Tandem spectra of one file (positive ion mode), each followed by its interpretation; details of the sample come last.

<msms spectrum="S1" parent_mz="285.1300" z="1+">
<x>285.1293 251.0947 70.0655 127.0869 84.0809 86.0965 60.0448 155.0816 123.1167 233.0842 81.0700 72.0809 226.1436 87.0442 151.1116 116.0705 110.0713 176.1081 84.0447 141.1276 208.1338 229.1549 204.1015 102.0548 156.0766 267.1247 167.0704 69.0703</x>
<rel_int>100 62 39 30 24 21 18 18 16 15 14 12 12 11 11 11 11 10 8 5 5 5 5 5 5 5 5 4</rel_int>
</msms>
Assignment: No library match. No formula scored well. By mass alone: 123.1167 C9H15+, 116.0705 C5H10NO2+, 102.0548 C4H8NO2+, 87.0442 C4H7O2+, 84.0809 C5H10N+, 84.0447 C4H6NO+, 81.0700 C6H9+, 72.0809 C4H10N+, 70.0655 C4H8N+, 69.0703 C5H9+, 60.0448 C2H6NO+. Often a marker: 84.0809 (lysine or pipecolate immonium), 70.0655 (proline immonium); isomers are possible. Retention time: 87 s.

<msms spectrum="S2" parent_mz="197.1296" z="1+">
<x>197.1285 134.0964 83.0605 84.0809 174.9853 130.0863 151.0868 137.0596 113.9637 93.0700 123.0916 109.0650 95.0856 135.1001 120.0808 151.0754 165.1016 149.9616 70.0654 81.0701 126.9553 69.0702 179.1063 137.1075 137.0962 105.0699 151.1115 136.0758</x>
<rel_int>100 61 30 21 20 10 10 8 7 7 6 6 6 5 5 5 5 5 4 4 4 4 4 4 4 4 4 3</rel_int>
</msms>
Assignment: Ion C10H17N2O2+, likely [M+H]+ of C10H16N2O2; structure open. (p = 0.74). Retention time: 90 s.
Assigned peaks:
69.0702 = C5H9+
70.0654 = C4H8N+
81.0701 = C6H9+
83.0605 = C4H7N2+
84.0809 = C5H10N+
93.0700 = C7H9+
95.0856 = C7H11+
105.0699 = C8H9+ (C2H8N2O2 lost)
109.0650 = C7H9O+ (C3H8N2O lost)
120.0808 = C8H10N+ (C2H7NO2 lost)
123.0916 = C7H11N2+ (C3H6O2 lost)
130.0863 = C6H12NO2+ (C4H5N lost)
134.0964 = C9H12N+ (CH5NO2 lost)
136.0758 = C8H10NO+ (C2H7NO lost)
137.0596 = C8H9O2+ (C2H8N2 lost)
137.0962 = C9H13O+ (CH4N2O lost)
137.1075 = C8H13N2+ (C2H4O2 lost)
151.0754 = C9H11O2+ (CH6N2 lost)
151.0868 = C8H11N2O+ (C2H6O lost)
165.1016 = C9H13N2O+ (CH4O lost)
197.1285 = precursor

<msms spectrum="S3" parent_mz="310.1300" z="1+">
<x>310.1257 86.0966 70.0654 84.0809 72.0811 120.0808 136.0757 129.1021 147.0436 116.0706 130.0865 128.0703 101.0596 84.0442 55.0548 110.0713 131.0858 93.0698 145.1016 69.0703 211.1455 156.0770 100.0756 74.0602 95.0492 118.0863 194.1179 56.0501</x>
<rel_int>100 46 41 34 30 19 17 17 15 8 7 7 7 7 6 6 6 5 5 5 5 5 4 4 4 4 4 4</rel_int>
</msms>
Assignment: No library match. No formula scored well. By mass alone: 145.1016 C11H13+, 131.0858 C10H11+, 120.0808 C8H10N+, 118.0863 C5H12NO2+, 116.0706 C5H10NO2+, 93.0698 C7H9+, 86.0966 C5H12N+, 84.0809 C5H10N+, 84.0442 C4H6NO+, 74.0602 C3H8NO+, 72.0811 C4H10N+, 70.0654 C4H8N+, 69.0703 C5H9+, 56.0501 C3H6N+, 55.0548 C4H7+. Often a marker: 120.0808 (phenylalanine immonium), 86.0966 (leucine or isoleucine immonium), 84.0809 (lysine or pipecolate immonium); isomers are possible. Retention time: 91 s.

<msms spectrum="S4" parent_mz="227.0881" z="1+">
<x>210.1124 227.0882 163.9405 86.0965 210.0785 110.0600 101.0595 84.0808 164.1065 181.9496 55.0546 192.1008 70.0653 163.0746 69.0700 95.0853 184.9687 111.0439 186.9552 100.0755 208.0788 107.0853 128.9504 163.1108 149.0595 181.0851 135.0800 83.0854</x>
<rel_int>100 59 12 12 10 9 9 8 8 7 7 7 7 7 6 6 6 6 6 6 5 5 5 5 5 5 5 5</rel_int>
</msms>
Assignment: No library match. No formula scored well. By mass alone: 95.0853 C7H11+, 69.0700 C5H9+, 55.0546 C4H7+. Retention time: 92 s.

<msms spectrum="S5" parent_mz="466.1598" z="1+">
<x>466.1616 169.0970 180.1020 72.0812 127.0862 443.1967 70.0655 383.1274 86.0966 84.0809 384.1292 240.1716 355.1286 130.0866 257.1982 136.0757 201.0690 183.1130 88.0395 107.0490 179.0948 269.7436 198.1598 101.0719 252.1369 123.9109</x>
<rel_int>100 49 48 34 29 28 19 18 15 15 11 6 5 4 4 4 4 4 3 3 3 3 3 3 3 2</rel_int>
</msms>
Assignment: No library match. Candidate ion formulas, none certain: C24H24N3O7+ (score 0.13, explains 89%). By mass alone: 101.0719 C4H9N2O+, 88.0395 C3H6NO2+, 86.0966 C5H12N+, 84.0809 C5H10N+, 72.0812 C4H10N+, 70.0655 C4H8N+. Often a marker: 86.0966 (leucine or isoleucine immonium), 84.0809 (lysine or pipecolate immonium), 70.0655 (proline immonium); isomers are possible. Retention time: 90 s.

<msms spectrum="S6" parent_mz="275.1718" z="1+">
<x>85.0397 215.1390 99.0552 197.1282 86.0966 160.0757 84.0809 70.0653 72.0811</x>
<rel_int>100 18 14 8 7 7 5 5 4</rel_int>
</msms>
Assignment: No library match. Candidate ion formulas, none certain: C11H23N4O4+ (score 0.12, explains 84%). By mass alone: 99.0552 C4H7N2O+, 86.0966 C5H12N+, 85.0397 C3H5N2O+, 84.0809 C5H10N+. Retention time: 92 s.

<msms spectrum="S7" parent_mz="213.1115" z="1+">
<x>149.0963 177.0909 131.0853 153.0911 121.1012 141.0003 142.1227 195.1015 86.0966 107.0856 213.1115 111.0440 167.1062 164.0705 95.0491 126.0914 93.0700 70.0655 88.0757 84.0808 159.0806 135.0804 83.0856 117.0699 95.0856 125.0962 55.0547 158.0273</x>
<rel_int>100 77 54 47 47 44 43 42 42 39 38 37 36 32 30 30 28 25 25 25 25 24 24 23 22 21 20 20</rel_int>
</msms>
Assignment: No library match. No formula scored well. Mass differences fit H2O to 195.1015, 2 H2O to 177.0909, C2H4O2 to 153.0911, CH2O2 + H2O to 149.0963. By mass alone: 107.0856 C8H11+, 95.0856 C7H11+, 93.0700 C7H9+, 88.0757 C4H10NO+, 84.0808 C5H10N+, 83.0856 C6H11+, 70.0655 C4H8N+, 55.0547 C4H7+. Often a marker: 84.0808 (lysine or pipecolate immonium), 70.0655 (proline immonium); isomers are possible. Retention time: 91 s.

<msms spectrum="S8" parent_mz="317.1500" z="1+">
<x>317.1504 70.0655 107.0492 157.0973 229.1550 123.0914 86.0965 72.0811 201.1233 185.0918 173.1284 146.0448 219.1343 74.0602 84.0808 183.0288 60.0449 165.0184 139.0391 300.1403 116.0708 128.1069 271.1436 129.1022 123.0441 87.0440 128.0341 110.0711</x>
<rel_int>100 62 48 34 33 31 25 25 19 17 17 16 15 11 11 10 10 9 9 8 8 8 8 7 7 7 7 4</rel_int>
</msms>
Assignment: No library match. Candidate ion formulas, none certain: C17H21N2O4+ (score 0.85, explains 93%). If right, neutral C17H20N2O4, [M+H]+. If C17H21N2O4+: assigned ions: 271.1436 C16H19N2O2+, 201.1233 C9H17N2O3+, 185.0918 C8H13N2O3+, 165.0184 C8H5O4+, 157.0973 C7H13N2O2+, 146.0448 C5H8NO4+, 139.0391 C7H7O3+, 129.1022 C6H13N2O+, 128.1069 C7H14NO+, 128.0341 C5H6NO3+, 123.0914 C7H11N2+, 123.0441 C7H7O2+, 116.0708 C5H10NO2+, 107.0492 C7H7O+, 87.0440 C4H7O2+, 86.0965 C5H12N+, 84.0808 C5H10N+, 74.0602 C3H8NO+, 72.0811 C4H10N+, 70.0655 C4H8N+, 60.0449 C2H6NO+. Mass differences fit CH2O2 to 271.1436. Retention time: 86 s.

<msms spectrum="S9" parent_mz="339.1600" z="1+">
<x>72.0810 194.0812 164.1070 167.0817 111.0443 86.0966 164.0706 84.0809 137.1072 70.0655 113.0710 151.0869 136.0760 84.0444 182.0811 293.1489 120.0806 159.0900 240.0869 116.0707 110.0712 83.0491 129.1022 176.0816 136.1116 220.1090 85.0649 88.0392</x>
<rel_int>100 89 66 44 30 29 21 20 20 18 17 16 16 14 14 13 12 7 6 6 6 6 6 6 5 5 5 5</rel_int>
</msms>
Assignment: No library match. No formula scored well. By mass alone: 137.1072 C8H13N2+, 120.0806 C8H10N+, 116.0707 C5H10NO2+, 113.0710 C5H9N2O+, 86.0966 C5H12N+, 84.0809 C5H10N+, 84.0444 C4H6NO+, 72.0810 C4H10N+, 70.0655 C4H8N+. Often a marker: 86.0966 (leucine or isoleucine immonium), 84.0809 (lysine or pipecolate immonium), 70.0655 (proline immonium); isomers are possible. Retention time: 87 s.

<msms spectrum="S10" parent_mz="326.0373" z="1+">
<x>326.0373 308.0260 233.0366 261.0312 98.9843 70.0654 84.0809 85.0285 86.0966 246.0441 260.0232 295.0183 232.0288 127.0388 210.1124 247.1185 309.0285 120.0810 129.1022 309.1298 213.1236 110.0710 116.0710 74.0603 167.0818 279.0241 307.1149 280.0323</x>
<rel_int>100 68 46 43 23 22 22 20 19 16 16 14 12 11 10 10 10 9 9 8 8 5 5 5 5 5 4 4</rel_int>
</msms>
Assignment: [M+H]+ of C11H11N5O3S2, probably Urothion, CSc1c(C(O)CO)sc2nc3nc(N)[nH]c(=O)c3nc12. Likely class: Pteridines and derivatives. (p = 0.74). Retention time: 91 s.
Assigned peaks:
70.0654 = C4H8N+
74.0603 = C3H8NO+
85.0285 = C4H5O2+
110.0710 = C5H8N3+
120.0810 = C8H10N+
127.0388 = C6H7O3+
167.0818 = C8H11N2O2+
232.0288 = C9H6N5OS+ (C2H6O2S lost)
246.0441 = C10H8N5OS+ (CH4O2S lost)
260.0232 = C10H6N5O2S+ (CH6OS lost)
261.0312 = C10H7N5O2S+•
280.0323 = C10H10N5OS2+ (CH2O2 lost)
295.0183 = C10H9N5O2S2+•
308.0260 = C11H10N5O2S2+ (H2O lost)
326.0373 = precursor
Candidates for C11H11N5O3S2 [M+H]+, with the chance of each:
Urothion, CSc1c(C(O)CO)sc2nc3nc(N)[nH]c(=O)c3nc12 (0.74)
not listed (0.26)

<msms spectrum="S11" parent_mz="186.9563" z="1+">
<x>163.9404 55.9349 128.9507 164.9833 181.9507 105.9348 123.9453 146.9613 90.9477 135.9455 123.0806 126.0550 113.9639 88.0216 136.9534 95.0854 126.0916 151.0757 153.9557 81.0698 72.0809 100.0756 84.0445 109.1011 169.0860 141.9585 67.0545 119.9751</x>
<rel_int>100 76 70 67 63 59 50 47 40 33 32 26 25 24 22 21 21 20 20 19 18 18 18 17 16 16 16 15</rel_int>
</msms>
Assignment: Reads as inorganic or metal-containing ion. (p = 0.80). Retention time: 87 s.

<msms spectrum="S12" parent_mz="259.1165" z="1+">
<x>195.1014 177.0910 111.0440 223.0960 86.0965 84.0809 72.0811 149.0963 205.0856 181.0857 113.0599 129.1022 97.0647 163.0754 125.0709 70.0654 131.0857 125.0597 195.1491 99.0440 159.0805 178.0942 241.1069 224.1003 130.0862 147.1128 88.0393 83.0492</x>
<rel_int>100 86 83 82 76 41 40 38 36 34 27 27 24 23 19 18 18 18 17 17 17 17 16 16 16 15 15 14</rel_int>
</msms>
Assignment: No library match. No formula scored well. Mass differences fit 2 H2O to 223.0960, 3 H2O to 205.0856, CH2O2 + H2O to 195.1014, C6H10O4 to 113.0599. By mass alone: 131.0857 C10H11+, 88.0393 C3H6NO2+, 86.0965 C5H12N+, 84.0809 C5H10N+, 72.0811 C4H10N+, 70.0654 C4H8N+. Often a marker: 86.0965 (leucine or isoleucine immonium), 84.0809 (lysine or pipecolate immonium), 70.0654 (proline immonium); isomers are possible. Retention time: 86 s.

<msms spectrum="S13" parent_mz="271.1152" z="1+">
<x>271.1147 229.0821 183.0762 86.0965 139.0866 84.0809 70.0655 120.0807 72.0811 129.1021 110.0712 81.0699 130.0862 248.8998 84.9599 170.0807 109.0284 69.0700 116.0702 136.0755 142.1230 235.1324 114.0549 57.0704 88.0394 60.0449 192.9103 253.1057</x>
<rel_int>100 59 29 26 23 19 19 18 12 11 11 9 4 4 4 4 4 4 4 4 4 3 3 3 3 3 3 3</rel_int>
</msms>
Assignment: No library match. No formula scored well. By mass alone: 120.0807 C8H10N+, 116.0702 C5H10NO2+, 114.0549 C5H8NO2+, 88.0394 C3H6NO2+, 86.0965 C5H12N+, 84.0809 C5H10N+, 81.0699 C6H9+, 72.0811 C4H10N+, 70.0655 C4H8N+, 69.0700 C5H9+, 60.0449 C2H6NO+, 57.0704 C4H9+. Often a marker: 120.0807 (phenylalanine immonium), 86.0965 (leucine or isoleucine immonium), 84.0809 (lysine or pipecolate immonium); isomers are possible. Retention time: 91 s.

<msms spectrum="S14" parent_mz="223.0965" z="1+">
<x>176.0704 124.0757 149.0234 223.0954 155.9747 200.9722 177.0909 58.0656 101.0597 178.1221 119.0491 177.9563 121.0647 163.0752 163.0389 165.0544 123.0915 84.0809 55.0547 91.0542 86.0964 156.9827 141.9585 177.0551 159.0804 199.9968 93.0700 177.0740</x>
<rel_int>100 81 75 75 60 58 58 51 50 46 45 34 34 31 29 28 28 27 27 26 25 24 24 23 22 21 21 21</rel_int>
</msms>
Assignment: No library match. No formula scored well. Mass differences fit CH2O2 to 177.0909, C2H6O to 177.0551, C2H4O2 to 163.0752, C5H8O4 to 91.0542. By mass alone: 93.0700 C7H9+, 91.0542 C7H7+, 86.0964 C5H12N+, 84.0809 C5H10N+, 58.0656 C3H8N+, 55.0547 C4H7+. Often a marker: 91.0542 (benzyl or tropylium), 86.0964 (leucine or isoleucine immonium), 84.0809 (lysine or pipecolate immonium); isomers are possible. Retention time: 90 s.

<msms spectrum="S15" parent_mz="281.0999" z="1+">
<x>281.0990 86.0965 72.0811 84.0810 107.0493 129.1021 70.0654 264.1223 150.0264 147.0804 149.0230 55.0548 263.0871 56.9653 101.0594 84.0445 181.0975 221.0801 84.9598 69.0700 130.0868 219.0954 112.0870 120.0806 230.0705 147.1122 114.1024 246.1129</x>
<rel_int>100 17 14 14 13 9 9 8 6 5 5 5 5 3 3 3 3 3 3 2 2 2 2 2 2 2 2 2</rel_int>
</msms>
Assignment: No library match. Candidate ion formulas, none certain: C10H13N6O4+ (score 0.12, explains 87%). Mass differences fit C2H4O2 to 221.0801. By mass alone: 147.1122 C6H15N2O2+, 130.0868 C6H12NO2+, 120.0806 C8H10N+, 86.0965 C5H12N+, 84.0810 C5H10N+, 84.0445 C4H6NO+, 72.0811 C4H10N+, 70.0654 C4H8N+, 69.0700 C5H9+, 55.0548 C4H7+. Often a marker: 86.0965 (leucine or isoleucine immonium), 84.0810 (lysine or pipecolate immonium), 84.0445 (glutamate or glutamine fragment); isomers are possible. Retention time: 90 s.

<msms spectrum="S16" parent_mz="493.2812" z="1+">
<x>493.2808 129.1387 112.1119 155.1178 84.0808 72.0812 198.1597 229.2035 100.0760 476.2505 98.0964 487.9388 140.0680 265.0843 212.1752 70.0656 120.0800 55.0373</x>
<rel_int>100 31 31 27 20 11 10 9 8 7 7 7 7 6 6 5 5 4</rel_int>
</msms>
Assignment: [M+H]+ of C28H36N4O4; a weak lead is O=C1C2c3cc(ccc3OC2c2ccc(O)cc2)C2CC(O)=NCCCN1CCCCNCCCN2 or something close to it. (p = 0.52). Retention time: 88 s.
Assigned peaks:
70.0656 = C4H8N+
72.0812 = C4H10N+
84.0808 = C5H10N+
98.0964 = C6H12N+
100.0760 = C5H10NO+
112.1119 = C7H14N+
120.0800 = C8H10N+
129.1387 = C7H17N2+
155.1178 = C8H15N2O+
198.1597 = C10H20N3O+
212.1752 = C11H22N3O+
493.2808 = precursor
Candidates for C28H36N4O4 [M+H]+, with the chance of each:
O=C1C2c3cc(ccc3OC2c2ccc(O)cc2)C2CC(O)=NCCCN1CCCCNCCCN2 (0.36)
O=C1CC2NCCCNCCCCN(CCCN1)C(=O)C1c3c(cccc32)OC1c1ccc(O)cc1 (0.12)
O=C1CC2NCCCNCCCCN(CCCN1)C(=O)C=Cc1ccc(O)c(c1)Oc1ccc2cc1 (0.09)
O=C1CC2NCCCCNCCCN(CCCN1)C(=O)C1c3cc2ccc3OC1c1ccc(O)cc1 (0.06)
not listed (0.37)

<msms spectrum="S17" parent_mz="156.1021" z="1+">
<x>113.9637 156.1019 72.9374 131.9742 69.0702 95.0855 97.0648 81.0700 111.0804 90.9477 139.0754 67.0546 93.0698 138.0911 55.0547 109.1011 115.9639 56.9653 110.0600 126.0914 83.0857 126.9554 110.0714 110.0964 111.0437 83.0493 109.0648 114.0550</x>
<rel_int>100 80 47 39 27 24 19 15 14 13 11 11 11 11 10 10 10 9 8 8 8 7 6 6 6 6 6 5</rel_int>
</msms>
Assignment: Ion formula C8H14NO2+; adduct and structure open. Retention time: 89 s.

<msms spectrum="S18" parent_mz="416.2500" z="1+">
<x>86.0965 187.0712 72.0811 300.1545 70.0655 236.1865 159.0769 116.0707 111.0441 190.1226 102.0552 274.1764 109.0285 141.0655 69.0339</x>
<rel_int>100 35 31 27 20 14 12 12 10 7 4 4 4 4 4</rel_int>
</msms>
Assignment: Ion formula probably C18H34N5O6+. (p = 0.66). Retention time: 87 s.
Assigned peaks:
69.0339 = C4H5O+
70.0655 = C4H8N+
72.0811 = C4H10N+
86.0965 = C5H12N+
102.0552 = C4H8NO2+
109.0285 = C6H5O2+
111.0441 = C6H7O2+
116.0707 = C5H10NO2+
141.0655 = C6H9N2O2+
159.0769 = C6H11N2O3+
187.0712 = C7H11N2O4+
190.1226 = C12H16NO+
236.1865 = C12H22N5+
274.1764 = C12H24N3O4+
300.1545 = C13H22N3O5+

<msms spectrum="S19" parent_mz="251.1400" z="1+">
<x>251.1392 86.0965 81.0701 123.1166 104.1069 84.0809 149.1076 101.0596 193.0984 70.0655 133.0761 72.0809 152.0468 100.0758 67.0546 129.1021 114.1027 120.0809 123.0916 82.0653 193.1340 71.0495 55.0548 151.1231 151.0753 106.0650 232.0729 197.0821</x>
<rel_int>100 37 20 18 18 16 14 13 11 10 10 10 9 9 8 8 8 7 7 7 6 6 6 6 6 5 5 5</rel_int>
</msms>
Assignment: Ion C13H19N2O3+, likely [M+H]+ of C13H18N2O3; structure open. (p = 0.71). Retention time: 86 s.
Assigned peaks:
55.0548 = C4H7+
67.0546 = C5H7+
70.0655 = C4H8N+
71.0495 = C4H7O+
72.0809 = C4H10N+
81.0701 = C6H9+
82.0653 = C5H8N+
84.0809 = C5H10N+
86.0965 = C5H12N+
100.0758 = C5H10NO+
101.0596 = C5H9O2+
104.1069 = C5H14NO+
106.0650 = C7H8N+
120.0809 = C8H10N+
123.0916 = C7H11N2+
123.1166 = C9H15+
129.1021 = C6H13N2O+
133.0761 = C8H9N2+
149.1076 = C9H13N2+
151.0753 = C9H11O2+
151.1231 = C9H15N2+
152.0468 = C8H8O3+•
193.0984 = C10H13N2O2+ (C3H6O lost)
193.1340 = C11H17N2O+ (C2H2O2 lost)
197.0821 = C13H11NO+•
251.1392 = precursor

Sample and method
Organism or sample type: Rattus norvegicus
Acquired on: Q Exactive
Material: feces
Data set: ONR RatStudy
